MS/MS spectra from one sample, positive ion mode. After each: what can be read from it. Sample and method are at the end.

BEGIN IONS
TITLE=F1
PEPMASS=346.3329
83.083 3
95.084 5 C7H11+
101.106 3
151.149 3 C11H19+
252.791 3
292.298 4 C20H38N+ (loss of 3 H2O)
295.095 3
300.292 4
308.274 3
310.310 26 C20H40NO+ (loss of 2 H2O)
328.322 17 C20H42NO2+ (loss of H2O)
329.316 6
344.315 7
346.333 100 C20H44NO3+ precursor
END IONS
Ion formula probably C20H44NO3+. (p = 0.88). Observed at 7.6 min.

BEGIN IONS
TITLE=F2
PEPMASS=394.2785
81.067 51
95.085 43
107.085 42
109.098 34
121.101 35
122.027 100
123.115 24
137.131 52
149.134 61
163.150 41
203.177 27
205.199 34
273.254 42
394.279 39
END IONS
Likely formula C23H39NO2S ([M+H]+, ion C23H40NO2S+). Observed at 7.7 min.

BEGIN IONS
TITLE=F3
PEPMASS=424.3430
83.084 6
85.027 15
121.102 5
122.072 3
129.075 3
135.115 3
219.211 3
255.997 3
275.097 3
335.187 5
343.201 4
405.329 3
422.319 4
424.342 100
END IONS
Ion formula probably C25H46NO4+. Observed at 7.7 min.

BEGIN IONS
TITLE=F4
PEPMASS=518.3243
104.105 23
105.108 5
121.108 5
136.054 4
146.983 6 C4H4O4P+
217.909 4
235.139 5
313.272 6 C19H37O3+
426.191 5
459.246 59 C21H41NaO7P+ (loss of C3H9N)
460.255 10
496.346 5
515.312 12
518.322 100 C24H50NNaO7P+ precursor
END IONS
Tentatively the lipid LPC 16:0 (C24H50NO7P, [M+Na]+). (p = 0.59). Observed at 7.6 min.

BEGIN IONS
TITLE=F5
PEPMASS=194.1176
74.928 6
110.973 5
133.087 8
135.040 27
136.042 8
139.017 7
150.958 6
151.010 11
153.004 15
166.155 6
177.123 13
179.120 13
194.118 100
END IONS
Ion formula probably C11H16NO2+. Observed at 7.7 min.

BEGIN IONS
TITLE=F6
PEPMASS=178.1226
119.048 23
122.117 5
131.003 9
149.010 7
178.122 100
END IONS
The ion is C11H16NO+. A better scan would help confirm this. Observed at 7.6 min.

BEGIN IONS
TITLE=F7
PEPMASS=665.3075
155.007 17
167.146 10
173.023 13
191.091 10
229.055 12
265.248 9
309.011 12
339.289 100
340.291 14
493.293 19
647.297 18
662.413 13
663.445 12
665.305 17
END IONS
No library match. No confident formula. Mass differences fit H2O to 647.297. Observed at 7.9 min.

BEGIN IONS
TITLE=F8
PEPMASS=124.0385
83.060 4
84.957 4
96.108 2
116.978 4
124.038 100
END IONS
Ion formula probably C6H6NO2+. A better scan would help confirm this. Observed at 7.7 min.

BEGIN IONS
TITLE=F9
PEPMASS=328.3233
81.067 8
83.086 5 C6H11+
95.083 6
265.245 5
280.306 6
288.157 5
292.297 8
299.261 6
309.183 5
310.312 100 C20H40NO+ (loss of H2O)
311.313 36
312.251 9
312.319 9
328.322 20 C20H42NO2+ precursor
END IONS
Likely formula C20H41NO2 ([M+H]+, ion C20H42NO2+). (p = 0.80). Observed at 7.9 min.

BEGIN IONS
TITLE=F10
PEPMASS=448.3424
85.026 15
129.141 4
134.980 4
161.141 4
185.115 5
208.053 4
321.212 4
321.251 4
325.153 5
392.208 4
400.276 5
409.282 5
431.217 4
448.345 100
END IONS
The ion is C27H46NO4+. A better scan would help confirm this. Observed at 7.8 min.

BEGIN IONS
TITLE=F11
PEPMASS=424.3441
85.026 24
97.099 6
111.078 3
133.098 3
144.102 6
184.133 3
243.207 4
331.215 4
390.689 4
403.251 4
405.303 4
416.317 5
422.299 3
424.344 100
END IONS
The ion is C25H46NO4+. A better scan would help confirm this. Observed at 7.8 min.

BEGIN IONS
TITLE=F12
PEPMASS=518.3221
86.095 10 C5H12N+
104.106 31 C5H14NO+
121.100 4
127.071 4
146.982 5 C2H5NaO4P+
199.113 4 C14H15O+
313.277 11
343.190 5
401.212 4
426.207 6
459.248 54 C21H41NaO7P+ (loss of C3H9N)
503.346 4
515.310 15
518.322 100 C24H50NNaO7P+ precursor
END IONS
Probably LPC 16:0, C24H50NO7P, as [M+Na]+. (p = 0.75). Observed at 7.6 min.

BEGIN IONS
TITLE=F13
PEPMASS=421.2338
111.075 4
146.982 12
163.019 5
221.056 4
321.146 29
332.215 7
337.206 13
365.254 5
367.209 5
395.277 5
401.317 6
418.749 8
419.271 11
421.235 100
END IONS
Ion formula probably C18H39NaO7P+. Observed at 8.0 min.

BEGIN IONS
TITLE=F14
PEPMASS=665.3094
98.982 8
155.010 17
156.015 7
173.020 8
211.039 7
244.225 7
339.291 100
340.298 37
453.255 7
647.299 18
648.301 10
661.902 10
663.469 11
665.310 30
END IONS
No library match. Candidate ion formulas, none certain: C37H44ClF2N4O3+, score 0.50. Mass differences fit H2O to 647.299. Observed at 7.9 min.

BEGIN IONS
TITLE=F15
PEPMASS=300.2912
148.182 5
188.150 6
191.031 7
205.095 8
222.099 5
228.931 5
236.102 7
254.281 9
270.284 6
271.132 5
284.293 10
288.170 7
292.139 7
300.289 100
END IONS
Ion formula probably C18H38NO2+. Observed at 7.6 min.

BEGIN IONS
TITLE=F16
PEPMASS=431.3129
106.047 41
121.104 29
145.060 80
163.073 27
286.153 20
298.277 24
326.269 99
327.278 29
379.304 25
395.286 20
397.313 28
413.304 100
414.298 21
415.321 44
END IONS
Ion formula probably C22H43N2O6+. A better scan would help confirm this. Observed at 7.7 min.

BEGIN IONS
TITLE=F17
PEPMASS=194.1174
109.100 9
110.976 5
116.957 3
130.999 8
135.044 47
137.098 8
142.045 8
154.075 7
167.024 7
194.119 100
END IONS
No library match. Candidate ion formulas, none certain: C11H16NO2+, score 0.37. Mass differences fit C3H9N to 135.044. Observed at 7.5 min.

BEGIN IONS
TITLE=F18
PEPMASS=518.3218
104.106 40 C5H14NO+
161.102 8
184.073 32
202.105 9 C7H17NNaO4+
295.195 8
313.260 9
314.284 8
345.015 8
425.754 8
459.251 61 C21H41NaO7P+ (loss of C3H9N)
460.253 10
502.435 9
516.396 9
518.317 100 C24H50NNaO7P+ precursor
END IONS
Probably LPC 16:0, C24H50NO7P, as [M+Na]+. (p = 0.89). Observed at 7.7 min.

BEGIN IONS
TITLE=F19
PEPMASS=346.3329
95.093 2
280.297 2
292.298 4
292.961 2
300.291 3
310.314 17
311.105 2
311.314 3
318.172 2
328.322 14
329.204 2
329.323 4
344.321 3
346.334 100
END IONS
Ion formula probably C20H44NO3+. Observed at 7.6 min.

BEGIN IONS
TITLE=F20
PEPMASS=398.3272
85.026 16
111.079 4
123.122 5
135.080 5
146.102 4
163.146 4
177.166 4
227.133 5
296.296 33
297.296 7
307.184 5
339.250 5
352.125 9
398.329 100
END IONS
Ion formula probably C23H44NO4+. Observed at 7.5 min.

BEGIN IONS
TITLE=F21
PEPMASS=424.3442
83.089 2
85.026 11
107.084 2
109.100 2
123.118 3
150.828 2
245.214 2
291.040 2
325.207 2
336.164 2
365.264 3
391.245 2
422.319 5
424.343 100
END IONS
Ion formula probably C25H46NO4+. Observed at 7.7 min.

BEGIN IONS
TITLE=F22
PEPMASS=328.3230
123.116 6 C9H15+
175.150 4
280.298 8 C19H38N+ (loss of CH4O2)
292.303 8
310.311 100 C20H40NO+ (loss of H2O)
311.317 26
312.255 8
328.324 8 C20H42NO2+ precursor
END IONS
Likely formula C20H41NO2 ([M+H]+, ion C20H42NO2+). (p = 0.80). Observed at 7.9 min.

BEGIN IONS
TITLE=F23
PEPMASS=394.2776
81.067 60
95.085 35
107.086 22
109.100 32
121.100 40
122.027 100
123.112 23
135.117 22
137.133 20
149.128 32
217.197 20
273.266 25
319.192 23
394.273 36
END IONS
The ion is C23H40NO2S+. A better scan would help confirm this. Observed at 7.8 min.

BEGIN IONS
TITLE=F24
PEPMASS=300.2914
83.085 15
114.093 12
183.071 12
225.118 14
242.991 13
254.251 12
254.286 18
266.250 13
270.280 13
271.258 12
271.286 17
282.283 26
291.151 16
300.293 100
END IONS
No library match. No confident formula. Mass differences fit CH2O to 270.280, CH2O2 to 254.286. Low-mass fragments fit 83.085 C6H11+. Observed at 7.6 min.

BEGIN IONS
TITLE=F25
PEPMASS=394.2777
81.067 28
95.085 42 C7H11+
105.002 19
107.081 18
108.087 22
109.101 24 C8H13+
121.102 29 C9H13+
122.026 100 C3H8NO2S+
135.115 17
137.133 45 C10H17+
149.131 42 C11H17+
163.148 28 C12H19+
189.162 21 C14H21+
217.190 21
END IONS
Ion formula probably C23H40NO2S+. (p = 0.67). Observed at 7.7 min.
Chance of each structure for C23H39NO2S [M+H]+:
S-geranylgeranyl-cysteine, CC(C)=CCCC(C)=CCCC(C)=CCCC(C)=CCSCC(N)C(=O)O: 0.38
CC(C)=CCCC(C)=CCC(C=C(C)CCC=C(C)C)OC(=O)C(N)CS: 0.05
CC(C)=CCCC(C)=CCCC(C)=CCCC(C)=CCOC(=O)C(N)CS: 0.05
CC(C)=CCCC(C)=CCN(CC=C(C)CCC=C(C)C)C(CS)C(=O)O: 0.04
none of these: 0.48

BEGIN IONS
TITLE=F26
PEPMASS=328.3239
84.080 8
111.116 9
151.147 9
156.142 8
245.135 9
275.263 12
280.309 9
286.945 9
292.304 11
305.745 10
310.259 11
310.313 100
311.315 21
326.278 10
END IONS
The ion is C20H42NO2+. A better scan would help confirm this. Observed at 8.0 min.

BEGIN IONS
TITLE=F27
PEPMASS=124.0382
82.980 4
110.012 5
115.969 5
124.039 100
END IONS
Reads as inorganic or metal-containing ion. A better scan would help confirm this. (p = 0.51). Observed at 7.8 min.

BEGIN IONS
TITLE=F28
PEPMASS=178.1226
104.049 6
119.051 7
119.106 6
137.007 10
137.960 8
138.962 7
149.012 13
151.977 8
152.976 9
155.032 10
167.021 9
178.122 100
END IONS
The ion is C11H16NO+. A better scan would help confirm this. Observed at 7.6 min.

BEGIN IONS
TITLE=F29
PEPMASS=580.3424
81.068 14
95.083 6
107.083 8
109.101 5 C8H13+
137.133 8 C10H17+
162.025 21
179.047 39 C5H11N2O3S+
215.055 5 C9H11O6+
233.059 11
277.224 6
308.091 27
451.306 10
452.302 9
580.341 100 C30H50N3O6S+ precursor
END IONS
Ion formula probably C30H50N3O6S+. (p = 0.65). Observed at 7.5 min.
Chance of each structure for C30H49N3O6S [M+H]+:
CC(C)=CCCC(C)=CCCC(C)=CCCC(C)=CCNC(CCC(=O)NC(CS)C(=O)NCC(=O)O)C(=O)O: 0.38
CC(C)=CCCC(C)=CCCC(C)=CCCC(C)=CCSCC(NC(=O)CCC(N)C(=O)O)C(=O)NCC(=O)O: 0.20
none of these: 0.42

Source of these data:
Species: Mus musculus
Instrument: maXis
Preparation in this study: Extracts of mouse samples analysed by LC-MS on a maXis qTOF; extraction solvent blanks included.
Model: MUP-uPA
Genotype: Iga knockout
Dataset: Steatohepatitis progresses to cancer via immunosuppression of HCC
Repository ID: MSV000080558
